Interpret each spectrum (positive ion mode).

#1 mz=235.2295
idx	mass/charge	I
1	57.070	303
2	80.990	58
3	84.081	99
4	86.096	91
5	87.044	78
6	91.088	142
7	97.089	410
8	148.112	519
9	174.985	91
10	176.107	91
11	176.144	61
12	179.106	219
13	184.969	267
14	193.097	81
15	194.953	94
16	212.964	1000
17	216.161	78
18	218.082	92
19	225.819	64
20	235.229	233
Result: Unassigned. RT = 137 s

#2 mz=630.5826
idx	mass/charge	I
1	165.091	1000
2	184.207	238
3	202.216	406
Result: Candidate ion formulas, none certain: C41H76NO3+ (94% of fragment height). If right, neutral C41H75NO3, [M+H]+. Assuming C41H76NO3+: fragment formulas: 202.216 C12H28NO+, 184.207 C12H26N+, 165.091 C10H13O2+. RT = 222 s

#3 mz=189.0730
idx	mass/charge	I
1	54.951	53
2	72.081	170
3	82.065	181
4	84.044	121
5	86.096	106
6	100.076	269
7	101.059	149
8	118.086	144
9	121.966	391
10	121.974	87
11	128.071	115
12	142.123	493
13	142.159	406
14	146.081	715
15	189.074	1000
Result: Small ions: 84.044 C4H6NO+, 82.065 C5H8N+. RT = 366 s

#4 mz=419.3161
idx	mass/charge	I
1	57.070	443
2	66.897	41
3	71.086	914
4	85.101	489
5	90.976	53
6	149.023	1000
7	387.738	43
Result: Candidate ion formulas, none certain: C26H43O4+ (80% of fragment height). If right, neutral C26H42O4, [M+H]+. Assuming C26H43O4+: fragments: 149.023 C8H5O3+, 85.101 C6H13+, 71.086 C5H11+, 57.070 C4H9+. RT = 367 s

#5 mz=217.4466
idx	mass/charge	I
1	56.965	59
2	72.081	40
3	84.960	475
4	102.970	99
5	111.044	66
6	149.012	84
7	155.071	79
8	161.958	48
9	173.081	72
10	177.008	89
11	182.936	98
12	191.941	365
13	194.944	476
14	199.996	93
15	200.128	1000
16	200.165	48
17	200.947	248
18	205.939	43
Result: Unknown. RT = 456 s

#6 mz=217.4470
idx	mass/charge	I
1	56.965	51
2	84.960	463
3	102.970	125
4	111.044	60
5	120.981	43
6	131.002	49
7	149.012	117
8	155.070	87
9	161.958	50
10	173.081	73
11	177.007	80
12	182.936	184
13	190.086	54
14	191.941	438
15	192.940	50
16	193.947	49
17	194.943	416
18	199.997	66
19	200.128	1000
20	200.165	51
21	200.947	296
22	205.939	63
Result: No confident match or formula. RT = 499 s

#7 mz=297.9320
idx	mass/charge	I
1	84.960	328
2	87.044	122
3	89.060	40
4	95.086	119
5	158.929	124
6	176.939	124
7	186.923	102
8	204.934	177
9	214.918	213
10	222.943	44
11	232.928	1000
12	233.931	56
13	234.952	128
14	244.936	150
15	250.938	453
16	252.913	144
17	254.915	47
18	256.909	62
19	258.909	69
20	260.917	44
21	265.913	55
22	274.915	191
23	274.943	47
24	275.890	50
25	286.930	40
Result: Reads as inorganic or metal-containing ion. RT = 516 s

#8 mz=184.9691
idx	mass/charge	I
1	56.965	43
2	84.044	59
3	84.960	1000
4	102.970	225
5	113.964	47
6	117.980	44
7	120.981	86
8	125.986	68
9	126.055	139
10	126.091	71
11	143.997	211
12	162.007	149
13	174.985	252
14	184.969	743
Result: Not annotated. RT = 555 s

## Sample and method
MS platform: Q Exactive
Study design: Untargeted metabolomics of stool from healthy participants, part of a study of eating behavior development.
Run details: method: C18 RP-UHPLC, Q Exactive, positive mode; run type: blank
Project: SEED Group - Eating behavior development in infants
Keywords: Metabolomics
